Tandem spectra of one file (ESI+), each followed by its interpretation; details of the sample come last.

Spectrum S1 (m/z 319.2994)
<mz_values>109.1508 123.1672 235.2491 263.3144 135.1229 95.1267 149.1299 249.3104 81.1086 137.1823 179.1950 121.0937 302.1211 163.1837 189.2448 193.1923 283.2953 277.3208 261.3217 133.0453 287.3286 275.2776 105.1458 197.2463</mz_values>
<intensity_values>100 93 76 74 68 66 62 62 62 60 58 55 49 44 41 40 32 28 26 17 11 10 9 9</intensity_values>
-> Ion formula C22H39O+; adduct and structure open. This scan alone may not settle the call. Much of the strong signal is not assigned to this ion. Retention time: 21.5 min.

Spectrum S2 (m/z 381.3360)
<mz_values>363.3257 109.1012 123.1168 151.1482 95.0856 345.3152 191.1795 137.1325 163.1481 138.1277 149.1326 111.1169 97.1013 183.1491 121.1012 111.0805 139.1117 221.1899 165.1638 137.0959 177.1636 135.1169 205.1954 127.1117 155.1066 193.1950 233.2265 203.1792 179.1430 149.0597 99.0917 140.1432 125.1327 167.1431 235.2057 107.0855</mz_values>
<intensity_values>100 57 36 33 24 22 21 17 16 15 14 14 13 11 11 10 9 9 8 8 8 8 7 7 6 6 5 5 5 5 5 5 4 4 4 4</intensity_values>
<label>"C24H43O2+ (loss of H2O)" "C8H13+" "C9H15+" "C11H19+" "C7H11+" "C24H41O+ (loss of 2 H2O)" "C14H23+ (loss of C10H22O3)" "C10H17+" "C12H19+" "" "C11H17+" "C8H15+" "C7H13+" "" "C9H13+" "C7H11O+" "C9H15O+" "C15H25O+ (loss of C9H20O2)" "C12H21+" "C9H13O+" "C13H21+" "C10H15+" "C15H25+ (loss of C9H20O3)" "C8H15O+" "C9H15O2+" "C14H25+ (loss of C10H20O3)" "C17H29+ (loss of C7H16O3)" "C15H23+ (loss of C9H22O3)" "C12H19O+" "" "" "" "C9H17+" "C11H19O+" "" ""</label>
-> C24H45O3+; most likely C24H44O3 as [M+H]+. No structure assigned. (p = 0.81). Retention time: 21.1 min.

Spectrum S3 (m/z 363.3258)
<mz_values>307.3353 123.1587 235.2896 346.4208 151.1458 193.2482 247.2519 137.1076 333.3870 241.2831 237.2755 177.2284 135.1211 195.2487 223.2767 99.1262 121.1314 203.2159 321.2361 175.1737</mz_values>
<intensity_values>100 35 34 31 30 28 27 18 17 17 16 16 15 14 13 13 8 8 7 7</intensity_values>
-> Tentative composition C24H43O2+. This scan alone may not settle the call. Much of the strong signal is not assigned to this ion. Retention time: 21.2 min.

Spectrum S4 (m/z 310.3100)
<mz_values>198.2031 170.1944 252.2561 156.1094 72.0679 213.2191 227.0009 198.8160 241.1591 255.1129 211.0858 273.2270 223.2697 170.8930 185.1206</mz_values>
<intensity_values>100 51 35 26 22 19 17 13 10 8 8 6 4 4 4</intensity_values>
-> Tentative composition C20H40NO+. Much of the strong signal is not assigned to this ion. Retention time: 21.1 min.

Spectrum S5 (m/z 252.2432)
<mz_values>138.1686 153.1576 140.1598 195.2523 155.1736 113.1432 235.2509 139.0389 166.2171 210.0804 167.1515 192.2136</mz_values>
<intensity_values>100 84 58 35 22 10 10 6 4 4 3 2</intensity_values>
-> Ion formula C15H30N3+; adduct and structure open. This scan alone may not settle the call. Much of the strong signal is not assigned to this ion. Retention time: 21.9 min.

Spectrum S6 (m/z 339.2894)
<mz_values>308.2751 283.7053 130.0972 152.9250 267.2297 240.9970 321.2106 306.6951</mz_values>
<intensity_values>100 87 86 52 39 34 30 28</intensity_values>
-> Tentative composition C21H39O3+. This scan alone may not settle the call. Much of the strong signal is not assigned to this ion. Retention time: 21.2 min.

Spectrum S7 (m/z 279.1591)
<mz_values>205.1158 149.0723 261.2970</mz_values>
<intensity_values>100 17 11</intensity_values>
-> Ion formula C16H23O4+; adduct and structure open. This scan alone may not settle the call. Much of the strong signal is not assigned to this ion. Retention time: 21.5 min.

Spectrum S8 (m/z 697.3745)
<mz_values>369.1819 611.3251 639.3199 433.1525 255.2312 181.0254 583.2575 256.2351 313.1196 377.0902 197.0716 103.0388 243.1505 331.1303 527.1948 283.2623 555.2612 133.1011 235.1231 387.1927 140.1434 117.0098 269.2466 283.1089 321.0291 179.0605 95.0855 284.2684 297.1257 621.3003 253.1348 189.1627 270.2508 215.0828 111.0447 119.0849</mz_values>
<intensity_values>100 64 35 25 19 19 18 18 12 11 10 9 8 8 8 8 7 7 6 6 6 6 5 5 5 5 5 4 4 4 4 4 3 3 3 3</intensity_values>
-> Small ions: 140.1434 C9H18N+, 133.1011 C10H13+, 103.0388 C4H7O3+. Retention time: 21.4 min.

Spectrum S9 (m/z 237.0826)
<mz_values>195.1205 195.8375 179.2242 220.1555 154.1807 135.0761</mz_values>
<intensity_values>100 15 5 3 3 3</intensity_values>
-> Reads as calcium adduct ion (CaC8H21O3S+). This scan alone may not settle the call. (p = 0.91). Retention time: 21.6 min.

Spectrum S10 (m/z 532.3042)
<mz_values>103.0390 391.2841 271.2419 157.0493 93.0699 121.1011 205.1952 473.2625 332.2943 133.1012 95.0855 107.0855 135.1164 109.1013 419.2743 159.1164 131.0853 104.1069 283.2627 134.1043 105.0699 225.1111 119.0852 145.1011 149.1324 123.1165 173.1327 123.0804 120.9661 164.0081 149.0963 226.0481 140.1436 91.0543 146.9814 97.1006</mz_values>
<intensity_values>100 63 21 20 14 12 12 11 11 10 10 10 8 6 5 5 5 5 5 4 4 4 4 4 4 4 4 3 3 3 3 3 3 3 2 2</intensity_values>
<label>"C4H7O3+" "C24H39O4+ (loss of C2H8NO4P)" "C20H31+" "C7H9O4+" "C7H9+" "C9H13+" "C15H25+" "" "C22H38NO+" "C10H13+" "C7H11+" "C8H11+" "C10H15+" "C8H13+" "" "C12H15+" "C10H11+" "C5H14NO+" "C18H35O2+" "" "C8H9+" "" "" "" "" "" "" "" "" "" "" "" "" "" "" ""</label>
-> C26H47NO8P+; most likely C26H46NO8P as [M+H]+. No structure assigned. Likely class: Glycerophospholipids. (p = 0.83). Retention time: 21.4 min.

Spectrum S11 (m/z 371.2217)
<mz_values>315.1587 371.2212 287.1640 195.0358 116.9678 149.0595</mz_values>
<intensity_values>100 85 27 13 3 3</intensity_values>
<label>"C19H23O4+ (loss of C4H8)" "C23H31O4+ (precursor)" "C18H23O3+ (loss of C5H8O)" "" "" ""</label>
-> Tentative composition C23H31O4+. (p = 0.57). Retention time: 21.5 min.

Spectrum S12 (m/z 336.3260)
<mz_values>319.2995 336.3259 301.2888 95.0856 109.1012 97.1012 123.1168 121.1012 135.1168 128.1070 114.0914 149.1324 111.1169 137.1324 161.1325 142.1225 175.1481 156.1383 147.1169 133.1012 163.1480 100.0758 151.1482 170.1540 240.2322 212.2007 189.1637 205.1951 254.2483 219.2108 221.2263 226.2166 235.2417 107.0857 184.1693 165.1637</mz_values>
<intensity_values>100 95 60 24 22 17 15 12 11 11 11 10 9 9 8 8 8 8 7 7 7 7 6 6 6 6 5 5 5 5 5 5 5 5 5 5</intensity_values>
<label>"C22H39O+ (loss of NH3)" "C22H42NO+ (precursor)" "C22H37+ (loss of H2O + NH3)" "C7H11+" "C8H13+" "C7H13+" "C9H15+" "C9H13+" "C10H15+" "C7H14NO+" "C6H12NO+" "C11H17+ (loss of C11H25NO)" "C8H15+" "C10H17+ (loss of C12H25NO)" "C12H17+ (loss of C10H25NO)" "C8H16NO+ (loss of C14H26)" "C13H19+ (loss of C9H23NO)" "C9H18NO+ (loss of C13H24)" "C11H15+ (loss of C11H27NO)" "C10H13+" "C12H19+ (loss of C10H23NO)" "C5H10NO+" "C11H19+ (loss of C11H23NO)" "C10H20NO+ (loss of C12H22)" "C15H30NO+ (loss of C7H12)" "C13H26NO+ (loss of C9H16)" "" "C15H25+ (loss of C7H17NO)" "C16H32NO+ (loss of C6H10)" "C16H27+ (loss of C6H15NO)" "C16H29+ (loss of C6H13NO)" "C14H28NO+ (loss of C8H14)" "C17H31+ (loss of C5H11NO)" "C8H11+" "C11H22NO+ (loss of C11H20)" "C12H21+ (loss of C10H21NO)"</label>
-> Tentatively the lipid FA 22:2 amide (C22H41NO, [M+H]+). (p = 0.81). Retention time: 21.4 min.

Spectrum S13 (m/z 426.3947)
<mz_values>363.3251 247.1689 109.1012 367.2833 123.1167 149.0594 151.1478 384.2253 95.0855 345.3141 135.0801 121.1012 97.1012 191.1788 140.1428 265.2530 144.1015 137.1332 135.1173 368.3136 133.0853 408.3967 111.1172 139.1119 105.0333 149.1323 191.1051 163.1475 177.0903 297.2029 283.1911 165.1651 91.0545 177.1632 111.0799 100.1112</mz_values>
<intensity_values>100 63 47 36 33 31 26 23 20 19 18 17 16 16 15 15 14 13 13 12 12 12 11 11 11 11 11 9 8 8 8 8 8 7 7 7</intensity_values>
<label>"C24H43O2+ (loss of C2H9NO)" "" "C8H13+" "" "C9H15+" "" "C11H19+" "" "C7H11+" "C24H41O+ (loss of C2H11NO2)" "C9H11O+" "C9H13+" "C7H13+" "C14H23+" "C9H18N+" "C18H33O+ (loss of C8H19NO2)" "C7H14NO2+" "C10H17+" "C10H15+" "C22H42NO3+ (loss of C4H10)" "" "" "C8H15+" "C9H15O+" "C7H5O+" "C11H17+" "" "C12H19+" "" "" "" "" "C7H7+" "C13H21+" "C7H11O+" "C6H14N+"</label>
-> Tentative composition C26H52NO3+. This scan alone may not settle the call. (p = 0.80). Retention time: 21.3 min.

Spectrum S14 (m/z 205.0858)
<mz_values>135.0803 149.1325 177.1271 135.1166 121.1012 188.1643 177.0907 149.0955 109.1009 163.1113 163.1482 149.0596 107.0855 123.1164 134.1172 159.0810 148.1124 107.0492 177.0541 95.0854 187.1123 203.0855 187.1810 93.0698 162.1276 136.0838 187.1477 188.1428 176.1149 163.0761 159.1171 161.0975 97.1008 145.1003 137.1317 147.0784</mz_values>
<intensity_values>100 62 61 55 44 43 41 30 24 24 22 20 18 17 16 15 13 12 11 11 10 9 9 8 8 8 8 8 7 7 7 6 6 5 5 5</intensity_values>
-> Ion formula C12H13O3+; adduct and structure open. Retention time: 21.1 min.

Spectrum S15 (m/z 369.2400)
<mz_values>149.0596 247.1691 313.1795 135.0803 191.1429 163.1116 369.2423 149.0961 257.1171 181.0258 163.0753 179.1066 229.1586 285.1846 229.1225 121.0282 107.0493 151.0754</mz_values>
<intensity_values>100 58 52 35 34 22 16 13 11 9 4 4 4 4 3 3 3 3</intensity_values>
<label>"C9H9O2+" "C16H23O2+ (loss of C8H10O)" "C20H25O3+ (loss of C4H8)" "C9H11O+" "C13H19O+ (loss of C11H14O2)" "C11H15O+" "C24H33O3+ (precursor)" "C10H13O+" "C16H17O3+ (loss of C8H16)" "" "C10H11O2+" "C11H15O2+ (loss of C13H18O)" "C16H21O+ (loss of C8H12O2)" "" "" "" "" ""</label>
-> C24H33O3+; most likely C24H32O3 as [M+H]+. No structure assigned. (p = 0.90). Retention time: 21.5 min.

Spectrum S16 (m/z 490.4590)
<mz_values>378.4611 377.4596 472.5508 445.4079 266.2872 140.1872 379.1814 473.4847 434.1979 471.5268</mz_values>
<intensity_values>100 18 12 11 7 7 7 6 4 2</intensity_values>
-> Ion formula C28H56N7+; adduct and structure open. This scan alone may not settle the call. Much of the strong signal is not assigned to this ion. Retention time: 21.1 min.

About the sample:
Sample origin: Homo sapiens
MS platform: LTQ Orbitrap Velos
Time: 48 h
Treatment: mock infection
Material: primary human airway epithelial cells
Method: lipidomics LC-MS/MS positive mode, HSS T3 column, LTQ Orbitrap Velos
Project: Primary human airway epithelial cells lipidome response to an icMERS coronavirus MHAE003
